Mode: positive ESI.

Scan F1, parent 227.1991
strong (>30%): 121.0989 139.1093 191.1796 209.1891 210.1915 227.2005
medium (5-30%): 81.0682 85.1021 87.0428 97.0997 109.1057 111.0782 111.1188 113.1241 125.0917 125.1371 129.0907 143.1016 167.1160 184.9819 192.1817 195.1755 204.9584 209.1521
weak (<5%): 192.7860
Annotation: C14H27O2+; most likely C14H26O2 as [M+H]+. No structure assigned. Retention 390 s.

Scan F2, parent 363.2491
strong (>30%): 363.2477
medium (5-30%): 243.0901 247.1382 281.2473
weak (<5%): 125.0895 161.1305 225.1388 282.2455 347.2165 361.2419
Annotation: Tentative composition C20H36NaO4+. Retention 390 s.

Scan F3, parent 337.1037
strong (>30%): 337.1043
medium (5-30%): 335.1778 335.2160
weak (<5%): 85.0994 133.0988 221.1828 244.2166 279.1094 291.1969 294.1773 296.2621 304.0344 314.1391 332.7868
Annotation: Composition C18H18NaO5+; not identified further. This ion alone may not settle the call. Retention 390 s.

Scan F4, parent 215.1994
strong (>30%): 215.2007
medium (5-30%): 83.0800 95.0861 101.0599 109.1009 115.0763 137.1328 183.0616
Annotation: Tentative composition C13H27O2+. Confidence 0.87. Retention 392 s.
Structure candidates for C13H26O2 [M+H]+, most likely first: 13-hydroxytridecan-2-one, CC(=O)CCCCCCCCCCCO (0.14); other (0.86)
Annotated peaks: 215.2007 precursor; 137.1328 C10H17+ (loss of C3H10O2); 115.0763 C6H11O2+; 109.1009 C8H13+; 101.0599 C5H9O2+; 95.0861 C7H11+

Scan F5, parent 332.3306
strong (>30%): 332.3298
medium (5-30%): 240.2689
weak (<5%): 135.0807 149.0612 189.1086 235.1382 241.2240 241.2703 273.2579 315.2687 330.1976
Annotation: Tentatively Benzyl-dimethyl-tetradecylammonium, CCCCCCCCCCCCCC[N+](C)(C)Cc1ccccc1 or a related isomer (C23H42N, [M]+). Retention 392 s.

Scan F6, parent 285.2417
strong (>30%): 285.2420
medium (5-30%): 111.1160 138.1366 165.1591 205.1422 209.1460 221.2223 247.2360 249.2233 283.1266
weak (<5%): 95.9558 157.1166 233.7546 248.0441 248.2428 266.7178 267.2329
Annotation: Tentative composition C17H33O3+. Retention 392 s.

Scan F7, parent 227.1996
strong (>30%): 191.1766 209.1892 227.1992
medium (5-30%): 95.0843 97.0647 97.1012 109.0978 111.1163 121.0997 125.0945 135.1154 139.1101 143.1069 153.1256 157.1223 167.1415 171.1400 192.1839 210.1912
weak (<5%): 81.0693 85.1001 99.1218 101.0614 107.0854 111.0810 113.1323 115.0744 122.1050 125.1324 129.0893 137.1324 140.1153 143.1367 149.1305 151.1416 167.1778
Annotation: Tentatively delta-Tetradecalactone, CCCCCCCCCC1CCCC(=O)O1 or a related isomer (C14H26O2, [M+H]+). Retention 393 s.

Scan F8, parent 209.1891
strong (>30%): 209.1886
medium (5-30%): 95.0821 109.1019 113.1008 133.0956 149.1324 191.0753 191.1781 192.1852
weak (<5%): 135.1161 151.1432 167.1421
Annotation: Composition C14H25O+; not identified further. A better scan would help confirm this. Retention 393 s.

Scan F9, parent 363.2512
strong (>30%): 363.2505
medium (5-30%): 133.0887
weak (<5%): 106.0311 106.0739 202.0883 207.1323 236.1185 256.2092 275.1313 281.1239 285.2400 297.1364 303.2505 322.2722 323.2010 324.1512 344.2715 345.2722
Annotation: Tentative composition C20H36NaO4+. A better scan would help confirm this. Retention 393 s.

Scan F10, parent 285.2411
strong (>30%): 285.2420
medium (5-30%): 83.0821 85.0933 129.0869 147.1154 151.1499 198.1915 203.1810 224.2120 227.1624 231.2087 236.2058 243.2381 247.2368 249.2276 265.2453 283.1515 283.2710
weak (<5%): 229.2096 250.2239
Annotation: Tentative composition C17H33O3+. A better scan would help confirm this. Retention 393 s.

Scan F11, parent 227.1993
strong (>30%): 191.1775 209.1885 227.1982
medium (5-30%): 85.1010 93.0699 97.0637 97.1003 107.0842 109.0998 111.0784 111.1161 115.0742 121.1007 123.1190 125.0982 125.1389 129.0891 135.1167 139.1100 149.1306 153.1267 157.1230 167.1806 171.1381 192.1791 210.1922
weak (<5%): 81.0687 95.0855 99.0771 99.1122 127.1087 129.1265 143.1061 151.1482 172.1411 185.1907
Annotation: Tentatively delta-Tetradecalactone, CCCCCCCCCC1CCCC(=O)O1 or a related isomer (C14H26O2, [M+H]+). Class: Lactones. Confidence 0.51. Retention 396 s.
Structure candidates for C14H26O2 [M+H]+, most likely first: delta-Tetradecalactone, CCCCCCCCCC1CCCC(=O)O1 (0.36); gamma-Tetradecalactone, CCCCCCCCCCC1CCC(=O)O1 (0.07); 8-heptyloxocan-2-one, CCCCCCCC1CCCCCC(=O)O1 (0.04); other (0.53)
Annotated peaks: 227.1982 precursor; 209.1885 C14H25O+ (loss of H2O); 171.1381 C10H19O2+ (loss of C4H8); 157.1230 C9H17O2+ (loss of C5H10); 153.1267 C10H17O+ (loss of C4H10O); 143.1061 C8H15O2+ (loss of C6H12); 121.1007 C9H13+; 115.0742 C6H11O2+; 111.1161 C8H15+; 109.0998 C8H13+; 107.0842 C8H11+; 97.1003 C7H13+; 97.0637 C6H9O+; 95.0855 C7H11+; 93.0699 C7H9+; 85.1010 C6H13+

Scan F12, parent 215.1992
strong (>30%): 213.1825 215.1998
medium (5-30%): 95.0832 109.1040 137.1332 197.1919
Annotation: Tentative composition C13H27O2+. A better scan would help confirm this. Retention 396 s.

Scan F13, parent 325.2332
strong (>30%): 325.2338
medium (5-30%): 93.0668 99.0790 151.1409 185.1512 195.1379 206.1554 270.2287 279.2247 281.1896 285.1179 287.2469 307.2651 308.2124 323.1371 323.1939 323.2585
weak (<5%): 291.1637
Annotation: Composition C17H34NaO4+; not identified further. This ion alone may not settle the call. Retention 396 s.

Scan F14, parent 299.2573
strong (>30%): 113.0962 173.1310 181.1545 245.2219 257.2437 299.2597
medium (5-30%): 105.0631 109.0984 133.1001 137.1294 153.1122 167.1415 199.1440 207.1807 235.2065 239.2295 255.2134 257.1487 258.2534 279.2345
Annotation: C18H35O3+; most likely C18H34O3 as [M+H]+. No structure assigned. Some main peaks are unassigned, so the spectrum may be mixed. Retention 396 s.

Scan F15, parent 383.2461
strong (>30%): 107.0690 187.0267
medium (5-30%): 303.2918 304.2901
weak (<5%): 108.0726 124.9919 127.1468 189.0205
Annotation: Likely 2-(2-tetradecoxyethoxy)ethyl hydrogen sulfate, CCCCCCCCCCCCCCOCCOCCOS(=O)(=O)O or a close isomer (C18H38O6S, [M+H]+). Confidence 0.75. Retention 398 s.
Structure candidates for C18H38O6S [M+H]+, most likely first: 2-(2-tetradecoxyethoxy)ethyl hydrogen sulfate, CCCCCCCCCCCCCCOCCOCCOS(=O)(=O)O (0.75); other (0.25)
Annotated peaks: 187.0267 C4H11O6S+; 107.0690 C4H11O3+

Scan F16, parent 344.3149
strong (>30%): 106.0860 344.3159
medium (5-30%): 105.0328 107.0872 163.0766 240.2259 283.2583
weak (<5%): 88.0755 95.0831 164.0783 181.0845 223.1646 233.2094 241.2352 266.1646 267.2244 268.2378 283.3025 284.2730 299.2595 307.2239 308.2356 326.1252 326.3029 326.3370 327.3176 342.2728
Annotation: C20H42NO3+; most likely C20H41NO3 as [M+H]+. No structure assigned. Retention 399 s.

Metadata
Organism: Homo sapiens
Mass spectrometer: maXis
Preparation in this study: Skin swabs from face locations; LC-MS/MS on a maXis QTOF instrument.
Run details: time: day 1, 4 hours after first use; treatment: Colgate facial cleanser; material: facial skin swab
Project: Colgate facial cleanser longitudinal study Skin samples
Tags: Facial cleanser, skin, temporal
MassIVE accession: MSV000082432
